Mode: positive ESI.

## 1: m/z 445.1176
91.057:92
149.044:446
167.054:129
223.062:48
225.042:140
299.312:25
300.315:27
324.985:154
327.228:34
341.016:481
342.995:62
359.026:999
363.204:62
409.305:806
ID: Likely siloxane background ion. Estimated probability 0.95. Eluted at 35.0 min.

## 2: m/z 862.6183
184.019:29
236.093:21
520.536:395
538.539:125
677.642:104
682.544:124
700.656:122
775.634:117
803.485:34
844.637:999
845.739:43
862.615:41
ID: Tentative composition C46H88NO13+. This scan alone may not settle the call. Much of the strong signal is not assigned to this ion. Eluted at 36.1 min.

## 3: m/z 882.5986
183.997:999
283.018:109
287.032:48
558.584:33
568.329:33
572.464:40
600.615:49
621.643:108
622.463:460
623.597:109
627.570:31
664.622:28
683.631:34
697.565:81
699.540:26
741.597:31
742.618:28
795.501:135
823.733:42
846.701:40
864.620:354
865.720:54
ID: Tentative composition C52H85NO8P+. This scan alone may not settle the call. Much of the strong signal is not assigned to this ion. Eluted at 36.3 min.

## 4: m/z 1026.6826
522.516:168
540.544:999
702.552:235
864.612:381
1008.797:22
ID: Tentative composition C52H100NO18+. This scan alone may not settle the call. Much of the strong signal is not assigned to this ion. Eluted at 37.1 min.

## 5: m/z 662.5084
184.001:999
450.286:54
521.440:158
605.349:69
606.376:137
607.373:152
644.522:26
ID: Tentative composition C36H73NO7P+. This scan alone may not settle the call. Eluted at 34.9 min.

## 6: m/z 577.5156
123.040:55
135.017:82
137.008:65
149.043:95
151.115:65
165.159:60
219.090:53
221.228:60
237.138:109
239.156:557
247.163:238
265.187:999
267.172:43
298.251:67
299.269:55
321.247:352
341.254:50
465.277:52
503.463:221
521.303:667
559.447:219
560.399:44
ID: Tentative composition C37H69O4+. This scan alone may not settle the call. Eluted at 36.5 min.

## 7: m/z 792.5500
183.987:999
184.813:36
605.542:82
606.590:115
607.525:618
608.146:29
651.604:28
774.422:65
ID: Tentative composition C45H79NO8P+. Eluted at 34.8 min.

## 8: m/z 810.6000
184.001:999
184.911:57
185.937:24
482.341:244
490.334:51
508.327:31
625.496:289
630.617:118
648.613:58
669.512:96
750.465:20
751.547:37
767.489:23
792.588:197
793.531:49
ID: A weak lead: PC 38:4, C46H84NO8P, [M+H]+. This scan alone may not settle the call. Estimated probability 0.63. Eluted at 35.3 min.
Fragment ions: 792.588 C46H83NO7P+ loss of H2O | 630.617 C42H80NO2+ loss of C4H5O6P

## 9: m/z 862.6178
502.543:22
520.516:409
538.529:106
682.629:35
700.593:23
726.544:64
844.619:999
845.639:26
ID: Tentative composition C46H88NO13+. This scan alone may not settle the call. Eluted at 37.2 min.

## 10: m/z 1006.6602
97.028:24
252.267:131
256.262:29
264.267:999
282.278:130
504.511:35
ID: Tentatively iGb3Cer d18:1/16:0, CCCCCCCCCCCCCC=CC(O)C(COC1OC(CO)C(OC2OC(CO)C(O)C(OC3OC(CO)C(O)C(O)C3O)C2O)C(O)C1O)NC(=O)CCCCCCCCCCCCCCC or a related isomer (C52H97NO18, [M+H-H2O]+). Class: Sphingolipids. Estimated probability 0.53. Eluted at 35.5 min.
Chance of each structure for C52H97NO18 [M+H-H2O]+: CCCCCCCCCCCCCC=CC(O)C(COC1OC(CO)C(OC2OC(CO)C(OC3OC(CO)C(O)C(O)C3O)C(O)C2O)C(O)C1O)NC(=O)CCCCCCCCCCCCCCC (24%) | iGb3Cer d18:1/16:0, CCCCCCCCCCCCCC=CC(O)C(COC1OC(CO)C(OC2OC(CO)C(O)C(OC3OC(CO)C(O)C(O)C3O)C2O)C(O)C1O)NC(=O)CCCCCCCCCCCCCCC (6%) | CCCCCCCCCCCCCC=CC(O)C(COC1OC(COC2OC(COC3OC(CO)C(O)C(O)C3O)C(O)C(O)C2O)C(O)C(O)C1O)NC(=O)CCCCCCCCCCCCCCC (4%) | other (66%)
Fragment ions: 282.278 C18H36NO+ | 264.267 C18H34N+ | 252.267 C17H34N+

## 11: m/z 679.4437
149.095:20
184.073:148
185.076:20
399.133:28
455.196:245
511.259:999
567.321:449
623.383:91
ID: C42H64O5P+; most likely C42H63O5P as [M+H]+. No structure assigned. Class: Organic phosphoric acids and derivatives. Estimated probability 0.81. Eluted at 37.3 min.
Fragment ions: 623.383 C38H56O5P+ loss of C4H8 | 567.321 C34H48O5P+ loss of C8H16 | 511.259 C30H40O5P+ loss of C12H24 | 455.196 C26H32O5P+

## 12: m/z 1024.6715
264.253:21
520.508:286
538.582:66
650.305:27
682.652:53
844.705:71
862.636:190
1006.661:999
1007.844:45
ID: Tentative composition C52H98NO18+. This scan alone may not settle the call. Estimated probability 0.70. Eluted at 35.0 min.
Fragment ions: 1006.661 C52H96NO17+ loss of H2O | 862.636 C50H88NO10+ loss of C2H10O8

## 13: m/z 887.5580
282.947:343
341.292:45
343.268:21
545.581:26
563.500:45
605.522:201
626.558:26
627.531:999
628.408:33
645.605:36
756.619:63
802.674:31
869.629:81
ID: C47H84O13P+; most likely C47H83O13P as [M+H]+. No structure assigned. Class: Glycerophospholipids. Estimated probability 0.79. Eluted at 35.7 min.
Fragment ions: 627.531 C41H71O4+ | 605.522 C35H74O5P+ | 563.500 C36H67O4+ | 282.947 C6H4O11P+

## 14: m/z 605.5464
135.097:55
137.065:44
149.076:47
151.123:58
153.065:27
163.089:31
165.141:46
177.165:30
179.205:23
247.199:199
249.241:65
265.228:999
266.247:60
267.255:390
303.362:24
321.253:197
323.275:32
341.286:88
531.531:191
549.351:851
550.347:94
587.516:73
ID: Tentative composition C39H73O4+. Eluted at 35.4 min.

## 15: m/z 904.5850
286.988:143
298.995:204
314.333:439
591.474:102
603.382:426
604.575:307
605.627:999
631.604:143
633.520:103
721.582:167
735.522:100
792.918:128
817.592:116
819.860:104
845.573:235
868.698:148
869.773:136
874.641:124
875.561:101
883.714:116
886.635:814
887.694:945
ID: Tentative composition C47H87NO13P+. Eluted at 36.0 min.

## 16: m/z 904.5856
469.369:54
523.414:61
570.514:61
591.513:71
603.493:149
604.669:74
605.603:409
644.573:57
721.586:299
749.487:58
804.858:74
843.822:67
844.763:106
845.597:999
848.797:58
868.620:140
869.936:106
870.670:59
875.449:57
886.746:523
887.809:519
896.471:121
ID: Tentative composition C47H87NO13P+. Eluted at 35.0 min.

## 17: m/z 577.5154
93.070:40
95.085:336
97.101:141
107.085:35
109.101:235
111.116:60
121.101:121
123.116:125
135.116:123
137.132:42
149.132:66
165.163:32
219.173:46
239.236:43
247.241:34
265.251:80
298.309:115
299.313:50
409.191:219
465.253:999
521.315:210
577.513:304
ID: Tentative composition C37H69O4+. Much of the strong signal is not assigned to this ion. Eluted at 35.5 min.

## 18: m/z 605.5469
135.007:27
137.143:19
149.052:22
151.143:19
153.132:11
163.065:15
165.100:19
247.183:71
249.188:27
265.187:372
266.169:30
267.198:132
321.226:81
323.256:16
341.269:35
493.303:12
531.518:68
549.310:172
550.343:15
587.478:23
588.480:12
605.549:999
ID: Composition C39H73O4+; not identified further. This scan alone may not settle the call. Eluted at 36.4 min.

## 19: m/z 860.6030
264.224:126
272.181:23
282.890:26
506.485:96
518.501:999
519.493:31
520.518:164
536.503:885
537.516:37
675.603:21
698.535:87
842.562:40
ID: A weak lead: Hex2Cer 34:2;O2, C46H85NO13, [M+H]+. This scan alone may not settle the call. Estimated probability 0.50. Eluted at 35.5 min.
Fragment ions: 698.535 C36H76NO11+ loss of C10H10O2 | 536.503 C34H66NO3+

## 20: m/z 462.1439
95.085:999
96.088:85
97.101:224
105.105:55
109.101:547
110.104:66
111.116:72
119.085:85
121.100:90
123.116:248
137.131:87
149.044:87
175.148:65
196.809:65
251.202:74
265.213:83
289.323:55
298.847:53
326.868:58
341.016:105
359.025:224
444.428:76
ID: By mass alone: 137.131 C10H17+, 123.116 C9H15+, 121.100 C9H13+, 119.085 C9H11+, 111.116 C8H15+, 109.101 C8H13+, 97.101 C7H13+, 95.085 C7H11+. Eluted at 35.0 min.

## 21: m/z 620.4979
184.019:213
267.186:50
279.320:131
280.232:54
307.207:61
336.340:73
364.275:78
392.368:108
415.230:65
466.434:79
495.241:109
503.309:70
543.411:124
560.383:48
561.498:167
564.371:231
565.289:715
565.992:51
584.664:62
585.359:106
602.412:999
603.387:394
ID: Composition C34H71NO6P+; not identified further. This scan alone may not settle the call. Eluted at 35.8 min.

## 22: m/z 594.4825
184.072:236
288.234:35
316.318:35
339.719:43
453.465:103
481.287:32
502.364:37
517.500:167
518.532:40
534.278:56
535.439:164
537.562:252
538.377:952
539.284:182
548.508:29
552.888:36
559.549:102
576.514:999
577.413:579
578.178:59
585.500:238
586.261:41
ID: Composition C32H69NO6P+; not identified further. This scan alone may not settle the call. Much of the strong signal is not assigned to this ion. Eluted at 36.2 min.

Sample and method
Organism or sample type: Homo sapiens
Mass spectrometer: LTQ Orbitrap Velos
Preparation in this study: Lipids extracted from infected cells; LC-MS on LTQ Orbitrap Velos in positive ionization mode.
Treatment: icSARS-CoV infection
Strain: 2B4
Method: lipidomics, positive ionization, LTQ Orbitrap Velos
Time: 72 h post-infection
Dose: MOI 5
Material: cells
Data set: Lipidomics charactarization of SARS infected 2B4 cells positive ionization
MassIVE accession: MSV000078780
